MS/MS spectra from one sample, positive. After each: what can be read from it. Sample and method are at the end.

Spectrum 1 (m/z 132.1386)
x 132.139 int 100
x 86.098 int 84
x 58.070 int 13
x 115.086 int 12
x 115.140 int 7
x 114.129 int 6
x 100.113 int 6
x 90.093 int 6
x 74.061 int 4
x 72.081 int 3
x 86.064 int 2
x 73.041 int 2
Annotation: Best ion formula, uncertain: C7H18NO+. The call may need more than this one scan. Much of the strong signal is not assigned to this ion. Retention 8.2 min.

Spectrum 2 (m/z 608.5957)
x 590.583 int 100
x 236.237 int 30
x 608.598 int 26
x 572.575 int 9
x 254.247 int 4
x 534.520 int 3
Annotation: A weak lead: Cer 39:1;O2, C39H77NO3, [M+H]+. Retention 8.3 min.
Fragment ions: 236.237 = C16H30N+; 254.247 = C16H32NO+; 572.575 = C39H74NO+ loss of 2 H2O; 590.583 = C39H76NO2+ loss of H2O; 608.598 = precursor

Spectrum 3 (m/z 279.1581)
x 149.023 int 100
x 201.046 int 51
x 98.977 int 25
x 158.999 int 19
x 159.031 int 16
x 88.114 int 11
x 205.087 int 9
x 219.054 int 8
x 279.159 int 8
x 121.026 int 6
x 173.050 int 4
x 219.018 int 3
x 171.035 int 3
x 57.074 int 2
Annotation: Reads as calcium adduct ion (CaC10H27N2O4+). Retention 8.3 min.

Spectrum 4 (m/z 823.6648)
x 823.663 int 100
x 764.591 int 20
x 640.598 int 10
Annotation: Lipid SM 41:1;O2 (C46H93N2O6P, [M+Na]+); chains and positions are not fixed. Retention 8.3 min.
Fragment ions: 764.591 = C43H84NNaO6P+ loss of C3H9N; 823.663 = precursor

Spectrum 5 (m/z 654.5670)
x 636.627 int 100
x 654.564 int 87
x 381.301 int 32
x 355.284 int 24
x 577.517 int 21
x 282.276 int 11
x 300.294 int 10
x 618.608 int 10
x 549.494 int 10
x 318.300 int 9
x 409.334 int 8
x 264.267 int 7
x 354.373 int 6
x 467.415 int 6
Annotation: Best ion formula, uncertain: C39H76NO6+. Retention 8.4 min.

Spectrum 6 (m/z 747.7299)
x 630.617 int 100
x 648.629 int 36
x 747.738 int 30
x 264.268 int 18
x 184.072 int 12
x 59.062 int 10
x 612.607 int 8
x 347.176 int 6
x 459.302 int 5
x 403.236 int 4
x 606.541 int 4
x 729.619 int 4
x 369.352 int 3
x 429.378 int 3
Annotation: A weak lead: Cer 48:3;O2, C48H91NO3, [M+NH4]+. Retention 8.5 min.
Fragment ions: 264.268 = C18H34N+; 630.617 = C42H80NO2+; 648.629 = C42H82NO3+ loss of C6H13N; 747.738 = precursor

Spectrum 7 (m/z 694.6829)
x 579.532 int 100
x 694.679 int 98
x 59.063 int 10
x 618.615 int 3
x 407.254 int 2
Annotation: Likely inorganic or metal-containing ion. Retention 8.7 min.

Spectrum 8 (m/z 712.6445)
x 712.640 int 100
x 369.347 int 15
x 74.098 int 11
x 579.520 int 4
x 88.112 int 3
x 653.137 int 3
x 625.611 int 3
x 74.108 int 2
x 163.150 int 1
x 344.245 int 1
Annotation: Best ion formula, uncertain: C43H86NO6+. Retention 8.7 min.
Fragment ions: 625.611 = C40H81O4+ loss of C3H5NO2; 712.640 = precursor

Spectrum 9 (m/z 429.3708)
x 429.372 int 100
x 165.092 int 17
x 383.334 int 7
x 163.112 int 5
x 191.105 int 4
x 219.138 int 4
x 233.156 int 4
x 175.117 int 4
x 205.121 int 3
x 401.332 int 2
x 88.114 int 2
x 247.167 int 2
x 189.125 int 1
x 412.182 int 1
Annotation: Best ion formula, uncertain: C29H49O2+. A better scan would help confirm this. Retention 8.7 min.
Fragment ions: 163.112 = C11H15O+; 165.092 = C10H13O2+; 191.105 = C12H15O2+; 219.138 = C14H19O2+; 429.372 = precursor

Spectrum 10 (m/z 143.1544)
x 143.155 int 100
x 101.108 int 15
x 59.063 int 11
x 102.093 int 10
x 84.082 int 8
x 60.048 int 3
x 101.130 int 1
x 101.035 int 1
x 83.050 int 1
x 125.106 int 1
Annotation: Ion C8H19N2+, likely [M+H]+ of C8H18N2; structure open. Retention 8.8 min.

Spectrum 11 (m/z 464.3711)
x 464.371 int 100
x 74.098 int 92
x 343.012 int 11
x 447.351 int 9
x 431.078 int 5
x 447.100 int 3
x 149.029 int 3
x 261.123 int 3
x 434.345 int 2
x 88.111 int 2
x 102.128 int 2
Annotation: Best ion formula, uncertain: C28H50NO4+. The call may need more than this one scan. Much of the strong signal is not assigned to this ion. Retention 8.8 min.

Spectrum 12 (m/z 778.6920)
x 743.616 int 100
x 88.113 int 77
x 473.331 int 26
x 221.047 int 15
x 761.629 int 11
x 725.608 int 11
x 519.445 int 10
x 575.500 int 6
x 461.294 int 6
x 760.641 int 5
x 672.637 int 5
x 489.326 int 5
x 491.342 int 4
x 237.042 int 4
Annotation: Best ion formula, uncertain: C48H92NO6+. Retention 8.8 min.

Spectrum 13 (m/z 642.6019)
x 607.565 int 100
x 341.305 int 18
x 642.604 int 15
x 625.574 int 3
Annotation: Best ion formula, uncertain: C39H80NO5+. Retention 8.8 min.
Fragment ions: 341.305 = C21H41O3+; 607.565 = C39H75O4+ loss of H2O + NH3; 642.604 = precursor

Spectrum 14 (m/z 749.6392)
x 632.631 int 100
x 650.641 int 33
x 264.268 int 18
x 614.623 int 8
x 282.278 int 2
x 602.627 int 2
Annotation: Best ion formula, uncertain: C45H85N2O6+. Another ion of the same compound would help confirm this. Retention 8.9 min.
Fragment ions: 264.268 = C18H34N+; 614.623 = C42H80NO+; 632.631 = C42H82NO2+; 650.641 = C42H84NO3+ loss of C3HNO3

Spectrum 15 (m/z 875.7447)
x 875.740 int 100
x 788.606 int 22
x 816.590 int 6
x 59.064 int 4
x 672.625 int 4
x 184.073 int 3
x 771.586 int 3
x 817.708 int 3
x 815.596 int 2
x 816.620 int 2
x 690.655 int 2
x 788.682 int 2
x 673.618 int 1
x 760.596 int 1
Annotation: Best ion formula, uncertain: C53H99N2O7+. Another ion of the same compound would help confirm this. Retention 8.9 min.

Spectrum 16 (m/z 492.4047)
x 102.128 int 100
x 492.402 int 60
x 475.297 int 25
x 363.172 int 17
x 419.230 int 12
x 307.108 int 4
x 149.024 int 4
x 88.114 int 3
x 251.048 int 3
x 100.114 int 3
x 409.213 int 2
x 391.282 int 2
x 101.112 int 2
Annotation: Small ions: 102.128 C6H16N+. Ranked ion formulas (unconfirmed): C30H54NO4+, score 0.19. Retention 8.9 min.

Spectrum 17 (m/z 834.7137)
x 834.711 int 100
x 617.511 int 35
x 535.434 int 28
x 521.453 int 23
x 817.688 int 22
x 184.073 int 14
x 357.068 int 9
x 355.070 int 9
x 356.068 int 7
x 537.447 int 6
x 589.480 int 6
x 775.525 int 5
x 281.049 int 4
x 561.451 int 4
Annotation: Mass differences fit NH3 to 817.688. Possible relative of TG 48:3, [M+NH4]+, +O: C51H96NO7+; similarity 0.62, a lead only. Retention 8.9 min.

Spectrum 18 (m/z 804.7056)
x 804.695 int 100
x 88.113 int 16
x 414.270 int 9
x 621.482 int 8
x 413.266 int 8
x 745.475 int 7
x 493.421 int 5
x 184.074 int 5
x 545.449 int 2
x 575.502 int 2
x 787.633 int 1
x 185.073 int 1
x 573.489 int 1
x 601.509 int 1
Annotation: Ion formula C50H94NO6+; adduct and structure open. Retention 9.0 min.

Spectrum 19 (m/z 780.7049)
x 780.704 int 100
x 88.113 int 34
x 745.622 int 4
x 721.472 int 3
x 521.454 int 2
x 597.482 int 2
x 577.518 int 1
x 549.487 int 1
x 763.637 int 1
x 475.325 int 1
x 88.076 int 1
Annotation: Best ion formula, uncertain: C48H94NO6+. A better scan would help confirm this. Retention 9.1 min.

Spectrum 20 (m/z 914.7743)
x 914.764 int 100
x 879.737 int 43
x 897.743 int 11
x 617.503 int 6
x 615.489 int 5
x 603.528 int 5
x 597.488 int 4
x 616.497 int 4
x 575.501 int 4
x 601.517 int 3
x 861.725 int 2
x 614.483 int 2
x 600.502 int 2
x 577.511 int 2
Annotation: Ion formula C57H104NO7+; adduct and structure open. Retention 9.1 min.

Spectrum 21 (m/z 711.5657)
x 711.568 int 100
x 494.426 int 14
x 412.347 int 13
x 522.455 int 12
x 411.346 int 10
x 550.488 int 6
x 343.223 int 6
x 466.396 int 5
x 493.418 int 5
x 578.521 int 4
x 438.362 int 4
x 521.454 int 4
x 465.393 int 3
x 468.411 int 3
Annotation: Ion formula C47H76NaO3+; adduct and structure open. Another ion of the same compound would help confirm this. Retention 9.2 min.

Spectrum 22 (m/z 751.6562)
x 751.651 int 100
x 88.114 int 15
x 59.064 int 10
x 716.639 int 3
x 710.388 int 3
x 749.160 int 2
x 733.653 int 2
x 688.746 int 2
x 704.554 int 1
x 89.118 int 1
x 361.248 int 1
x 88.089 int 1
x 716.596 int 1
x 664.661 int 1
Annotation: Best ion formula, uncertain: C45H87N2O6+. Another ion of the same compound would help confirm this. Retention 9.2 min.

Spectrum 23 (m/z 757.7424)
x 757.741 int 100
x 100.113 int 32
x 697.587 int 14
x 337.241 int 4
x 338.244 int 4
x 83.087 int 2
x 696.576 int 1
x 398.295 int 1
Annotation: Small ions: 100.113 C6H14N+, 83.087 C6H11+. Retention 9.2 min.

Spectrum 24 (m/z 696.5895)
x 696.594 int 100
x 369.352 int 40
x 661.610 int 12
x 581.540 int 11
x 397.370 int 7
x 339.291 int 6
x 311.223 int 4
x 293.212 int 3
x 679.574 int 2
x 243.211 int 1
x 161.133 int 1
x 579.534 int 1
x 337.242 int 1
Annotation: Best ion formula, uncertain: C45H78NO4+. Class: Steroids and steroid derivatives. Retention 9.2 min.
Fragment ions: 293.212 = C18H29O3+; 311.223 = C18H31O4+; 369.352 = C27H45+; 696.594 = precursor

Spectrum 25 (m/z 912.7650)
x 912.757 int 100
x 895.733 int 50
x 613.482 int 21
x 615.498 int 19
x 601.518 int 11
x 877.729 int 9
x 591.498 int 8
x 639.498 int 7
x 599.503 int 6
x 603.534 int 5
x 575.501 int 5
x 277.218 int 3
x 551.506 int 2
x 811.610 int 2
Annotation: Best ion formula, uncertain: C57H102NO7+. Retention 9.3 min.
Fragment ions: 277.218 = C18H29O2+; 575.501 = C37H67O4+; 591.498 = C37H67O5+; 599.503 = C39H67O4+; 601.518 = C39H69O4+; 603.534 = C39H71O4+; 613.482 = C39H65O5+; 615.498 = C39H67O5+; 639.498 = C41H67O5+; 877.729 = C57H97O6+ loss of H2O + NH3; 895.733 = C57H99O7+ loss of NH3; 912.757 = precursor

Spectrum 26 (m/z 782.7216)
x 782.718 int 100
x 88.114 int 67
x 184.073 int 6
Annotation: Ion formula C48H96NO6+; adduct and structure open. Retention 9.4 min.

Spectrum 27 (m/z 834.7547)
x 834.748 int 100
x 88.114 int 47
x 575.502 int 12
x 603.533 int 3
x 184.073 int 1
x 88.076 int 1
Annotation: Best ion formula, uncertain: C52H100NO6+. A better scan would help confirm this. Retention 9.5 min.

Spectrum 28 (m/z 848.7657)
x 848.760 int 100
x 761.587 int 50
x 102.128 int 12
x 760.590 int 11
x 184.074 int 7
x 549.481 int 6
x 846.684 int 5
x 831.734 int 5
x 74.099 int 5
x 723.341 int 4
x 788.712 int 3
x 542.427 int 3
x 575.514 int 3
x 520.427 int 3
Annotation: Best ion formula, uncertain: C53H102NO6+. Retention 9.6 min.

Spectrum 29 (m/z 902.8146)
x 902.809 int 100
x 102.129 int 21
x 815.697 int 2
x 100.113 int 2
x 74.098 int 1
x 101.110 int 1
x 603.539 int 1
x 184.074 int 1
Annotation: Small ions: 102.129 C6H16N+, 100.113 C6H14N+. Retention 9.9 min.

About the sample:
Organism: Homo sapiens
Study design: Postmortem serum from infants who died of Sudden Infant Death Syndrome was compared with control infants by lipidomics. Pooled plasma, experiment pool and lipid standard runs serve as quality and reference samples.
Method: positive mode
Material: postmortem serum
Clinical group: Sudden Infant Death Syndrome
Dataset: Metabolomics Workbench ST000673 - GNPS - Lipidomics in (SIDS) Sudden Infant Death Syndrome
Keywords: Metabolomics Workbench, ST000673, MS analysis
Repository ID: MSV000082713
